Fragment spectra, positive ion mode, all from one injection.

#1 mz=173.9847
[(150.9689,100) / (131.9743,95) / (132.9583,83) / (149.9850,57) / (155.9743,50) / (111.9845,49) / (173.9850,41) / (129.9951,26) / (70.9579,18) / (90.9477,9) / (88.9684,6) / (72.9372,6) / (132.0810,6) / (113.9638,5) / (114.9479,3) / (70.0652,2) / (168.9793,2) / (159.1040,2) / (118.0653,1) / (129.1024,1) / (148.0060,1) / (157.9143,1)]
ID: Likely inorganic or metal-containing ion. Estimated probability 0.80. Observed at 1280 s.

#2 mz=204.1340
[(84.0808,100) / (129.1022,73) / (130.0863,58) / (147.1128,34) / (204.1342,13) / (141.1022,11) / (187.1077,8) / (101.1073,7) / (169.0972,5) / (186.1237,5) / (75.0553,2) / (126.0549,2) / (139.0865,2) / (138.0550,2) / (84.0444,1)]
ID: Tentatively GK dipeptide, NCCCCC(NC(=O)CN)C(=O)O or a related isomer (C8H17N3O3, [M+H]+). Class: Carboxylic acids and derivatives. Estimated probability 0.51. Observed at 1298 s.
Peak assignments: m/z 84.0808 C5H10N+; m/z 101.1073 C5H13N2+; m/z 129.1022 C6H13N2O+; m/z 130.0863 C6H12NO2+; m/z 141.1022 C7H13N2O+; m/z 147.1128 C6H15N2O2+; m/z 169.0972 C8H13N2O2+; m/z 186.1237 C8H16N3O2+; m/z 187.1077 C8H15N2O3+; m/z 204.1342 C8H18N3O3+ (precursor)
Chance of each structure for C8H17N3O3 [M+H]+: GK dipeptide, NCCCCC(NC(=O)CN)C(=O)O, p=51%; lysylglycine, NCCCCC(N)C(=O)NCC(=O)O, p=10%; something else, p=39%

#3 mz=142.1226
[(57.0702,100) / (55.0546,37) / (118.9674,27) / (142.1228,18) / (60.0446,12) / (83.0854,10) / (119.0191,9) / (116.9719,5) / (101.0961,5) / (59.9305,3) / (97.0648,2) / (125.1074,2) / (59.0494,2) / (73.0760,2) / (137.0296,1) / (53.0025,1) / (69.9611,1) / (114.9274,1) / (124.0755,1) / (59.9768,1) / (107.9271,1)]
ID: Best ion formula, uncertain: C8H16NO+. Estimated probability 0.80. Observed at 1270 s.
Peak assignments: m/z 55.0546 C4H7+; m/z 57.0702 C4H9+; m/z 60.0446 C2H6NO+; m/z 83.0854 C6H11+; m/z 101.0961 C6H13O+; m/z 142.1228 C8H16NO+ (precursor)

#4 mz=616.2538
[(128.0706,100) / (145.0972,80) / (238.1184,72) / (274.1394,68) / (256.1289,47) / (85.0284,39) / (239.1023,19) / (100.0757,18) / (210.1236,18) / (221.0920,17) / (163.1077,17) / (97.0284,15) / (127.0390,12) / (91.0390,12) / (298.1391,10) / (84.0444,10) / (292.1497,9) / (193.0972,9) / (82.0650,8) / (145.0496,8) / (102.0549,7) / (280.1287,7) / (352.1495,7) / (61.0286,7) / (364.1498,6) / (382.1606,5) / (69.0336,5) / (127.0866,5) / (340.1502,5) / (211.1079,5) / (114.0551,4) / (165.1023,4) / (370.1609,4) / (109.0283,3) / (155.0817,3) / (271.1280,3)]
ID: Best ion formula, uncertain: C23H42N3O16+. Estimated probability 0.54. Observed at 1287 s.
Peak assignments: m/z 61.0286 C2H5O2+; m/z 69.0336 C4H5O+; m/z 82.0650 C5H8N+; m/z 84.0444 C4H6NO+; m/z 85.0284 C4H5O2+; m/z 91.0390 C3H7O3+; m/z 97.0284 C5H5O2+; m/z 100.0757 C5H10NO+; m/z 102.0549 C4H8NO2+; m/z 114.0551 C5H8NO2+; m/z 127.0390 C6H7O3+; m/z 127.0866 C6H11N2O+; m/z 128.0706 C6H10NO2+; m/z 145.0496 C6H9O4+; m/z 145.0972 C6H13N2O2+; m/z 163.1077 C6H15N2O3+; m/z 193.0972 C10H13N2O2+; m/z 210.1236 C10H16N3O2+; m/z 211.1079 C10H15N2O3+; m/z 221.0920 C11H13N2O3+; m/z 238.1184 C11H16N3O3+; m/z 239.1023 C11H15N2O4+; m/z 256.1289 C11H18N3O4+; m/z 274.1394 C11H20N3O5+; m/z 280.1287 C13H18N3O4+; m/z 292.1497 C11H22N3O6+; m/z 298.1391 C13H20N3O5+

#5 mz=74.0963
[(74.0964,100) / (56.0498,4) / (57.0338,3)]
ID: The ion is C4H12N+. Observed at 1312 s.

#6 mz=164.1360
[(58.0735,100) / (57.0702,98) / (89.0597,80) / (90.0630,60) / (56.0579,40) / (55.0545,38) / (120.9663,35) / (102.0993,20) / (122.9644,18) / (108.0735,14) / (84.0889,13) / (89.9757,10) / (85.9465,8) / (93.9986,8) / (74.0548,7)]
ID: Neutral losses: C4H8 to 108.0735. Observed at 1294 s.

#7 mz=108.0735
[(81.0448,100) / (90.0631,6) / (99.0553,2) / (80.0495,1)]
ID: Best ion formula, uncertain: C4H11O3+. The selected precursor is its M+1 isotope peak. Observed at 1280 s.

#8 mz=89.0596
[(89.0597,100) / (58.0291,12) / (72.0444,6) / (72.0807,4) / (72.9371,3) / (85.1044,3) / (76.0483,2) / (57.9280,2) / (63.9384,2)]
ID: Best ion formula, uncertain: C4H9O2+. This ion alone may not settle the call. Observed at 1269 s.

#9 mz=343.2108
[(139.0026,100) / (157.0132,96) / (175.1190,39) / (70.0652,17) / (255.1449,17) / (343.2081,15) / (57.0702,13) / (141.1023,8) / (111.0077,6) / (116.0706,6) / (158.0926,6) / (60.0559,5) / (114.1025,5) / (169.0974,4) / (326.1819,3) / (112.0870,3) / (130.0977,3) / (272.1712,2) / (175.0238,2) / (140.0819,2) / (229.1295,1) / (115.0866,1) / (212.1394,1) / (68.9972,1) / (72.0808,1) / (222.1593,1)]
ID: Low-mass fragments fit 158.0926 C6H12N3O2+, 157.0132 C6H5O5+, 141.1023 C7H13N2O+, 116.0706 C5H10NO2+, 111.0077 C5H3O3+, 70.0652 C4H8N+, 57.0702 C4H9+. Possible markers: 70.0652 (proline immonium). Observed at 1275 s.

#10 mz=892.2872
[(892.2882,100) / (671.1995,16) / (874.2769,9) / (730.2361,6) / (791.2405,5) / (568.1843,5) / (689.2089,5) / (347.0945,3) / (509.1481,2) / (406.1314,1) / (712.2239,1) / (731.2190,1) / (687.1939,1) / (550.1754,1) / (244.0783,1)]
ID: Tentatively CC(=O)NC1C(O)OC(COC2OC(CO)C(OC3OC(CO)C(O)C(O)C3O)C(O)C2O)C(OC2OC(CO)C(O)C(O)C2OC2OC(CO)C(O)C(O)C2O)C1O or a related isomer (C32H55NO26, [M+Na]+). Class: Organooxygen compounds. Estimated probability 0.53. Observed at 1287 s.
Peak assignments: m/z 347.0945 C12H20NaO10+; m/z 406.1314 C14H25NNaO11+; m/z 509.1481 C18H30NaO15+; m/z 568.1843 C20H35NNaO16+; m/z 671.1995 C24H40NaO20+; m/z 687.1939 C24H40NaO21+; m/z 689.2089 C24H42NaO21+; m/z 730.2361 C26H45NNaO21+; m/z 731.2190 C26H44NaO22+; m/z 791.2405 C28H48NaO24+; m/z 874.2769 C32H53NNaO25+; m/z 892.2882 C32H55NNaO26+ (precursor)
Chance of each structure for C32H55NO26 [M+Na]+: Man4GlcNAc-IV, CC(=O)NC1C(O)OC(CO)C(OC2OC(COC3OC(CO)C(O)C(O)C3O)C(O)C(OC3OC(CO)C(O)C(O)C3OC3OC(CO)C(O)C(O)C3O)C2O)C1O, p=18%; CC(=O)NC1C(O)OC(CO)C(OC2OC(COC3OC(CO)C(O)C(O)C3OC3OC(CO)C(O)C(O)C3OC3OC(CO)C(O)C(O)C3O)C(O)C(O)C2O)C1O, p=12%; Man4GlcNAc-II, CC(=O)NC1C(O)OC(CO)C(OC2OC(COC3OC(COC4OC(CO)C(O)C(O)C4O)C(O)C(O)C3O)C(O)C(OC3OC(CO)C(O)C(O)C3O)C2O)C1O, p=10%; CC(=O)NC1C(O)OC(COC2OC(CO)C(OC3OC(CO)C(O)C(O)C3O)C(O)C2O)C(OC2OC(CO)C(O)C(O)C2OC2OC(CO)C(O)C(O)C2O)C1O, p=7%; something else, p=53%

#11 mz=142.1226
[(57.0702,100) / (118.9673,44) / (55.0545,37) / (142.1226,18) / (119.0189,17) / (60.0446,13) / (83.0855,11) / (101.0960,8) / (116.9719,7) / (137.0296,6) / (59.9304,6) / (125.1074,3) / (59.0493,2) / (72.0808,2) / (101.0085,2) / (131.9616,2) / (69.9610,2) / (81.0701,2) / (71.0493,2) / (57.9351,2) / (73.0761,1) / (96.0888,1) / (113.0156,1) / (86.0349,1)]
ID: Best ion formula, uncertain: C8H16NO+. Estimated probability 0.80. Observed at 1309 s.
Peak assignments: m/z 55.0545 C4H7+; m/z 57.0702 C4H9+; m/z 60.0446 C2H6NO+; m/z 83.0855 C6H11+; m/z 101.0960 C6H13O+; m/z 142.1226 C8H16NO+ (precursor)

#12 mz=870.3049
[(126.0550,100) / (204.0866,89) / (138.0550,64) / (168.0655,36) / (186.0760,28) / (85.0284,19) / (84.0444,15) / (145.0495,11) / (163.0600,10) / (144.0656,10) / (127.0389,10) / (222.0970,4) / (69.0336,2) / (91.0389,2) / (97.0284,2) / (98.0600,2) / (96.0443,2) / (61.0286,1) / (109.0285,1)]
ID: Tentatively CC(=O)NC1C(OC2C(CO)OC(OC3C(O)C(O)OC(CO)C3OC3OC(CO)C(O)C(O)C3O)C(O)C2OC2OC(CO)C(O)C(O)C2O)OC(CO)C(O)C1O or a related isomer (C32H55NO26, [M+H]+). Class: Organooxygen compounds. Estimated probability 0.52. Observed at 1287 s.
Peak assignments: m/z 84.0444 C4H6NO+; m/z 85.0284 C4H5O2+; m/z 126.0550 C6H8NO2+; m/z 127.0389 C6H7O3+; m/z 138.0550 C7H8NO2+; m/z 144.0656 C6H10NO3+; m/z 145.0495 C6H9O4+; m/z 163.0600 C6H11O5+; m/z 168.0655 C8H10NO3+; m/z 186.0760 C8H12NO4+; m/z 204.0866 C8H14NO5+

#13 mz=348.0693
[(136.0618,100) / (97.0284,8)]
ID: Tentatively adenosine 5'-monophosphate, Nc1ncnc2c1ncn2C1OC(COP(=O)(O)O)C(O)C1O or a related isomer (C10H14N5O7P, [M+H]+). This scan alone may not settle the call. Estimated probability 0.66. Observed at 1276 s.
Peak assignments: m/z 97.0284 C5H5O2+; m/z 136.0618 C5H6N5+
Chance of each structure for C10H14N5O7P [M+H]+: adenosine 5'-monophosphate, Nc1ncnc2c1ncn2C1OC(COP(=O)(O)O)C(O)C1O, p=44%; 2'-Adenylic acid, Nc1ncnc2c1ncn2C1OC(CO)C(O)C1OP(=O)(O)O, p=12%; 3'-AMP, Nc1ncnc2c1ncn2C1OC(CO)C(OP(=O)(O)O)C1O, p=4%; Alpha-adenosine monophosphate, Nc1ncnc2ncn(C3OC(COP(=O)(O)O)C(O)C3O)c12, p=3%; something else, p=37%

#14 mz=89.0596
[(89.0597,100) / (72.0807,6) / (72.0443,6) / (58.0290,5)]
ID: Best ion formula, uncertain: C4H9O2+. May be an in-source fragment. Observed at 1306 s.

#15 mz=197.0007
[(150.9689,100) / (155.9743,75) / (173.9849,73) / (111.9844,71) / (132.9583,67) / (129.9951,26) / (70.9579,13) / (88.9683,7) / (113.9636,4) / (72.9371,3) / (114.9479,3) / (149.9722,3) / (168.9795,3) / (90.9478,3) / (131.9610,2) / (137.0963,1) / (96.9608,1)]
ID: Likely inorganic or metal-containing ion. Estimated probability 0.80. Observed at 1282 s.

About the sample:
Species: Mus musculus
Acquired on: Thermo Exactive Plus Orbitrap
Treatment: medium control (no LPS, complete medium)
Method: HILIC, positive mode
Time: 9 h
Material: bone marrow-derived macrophages
Genotype: wild type
Run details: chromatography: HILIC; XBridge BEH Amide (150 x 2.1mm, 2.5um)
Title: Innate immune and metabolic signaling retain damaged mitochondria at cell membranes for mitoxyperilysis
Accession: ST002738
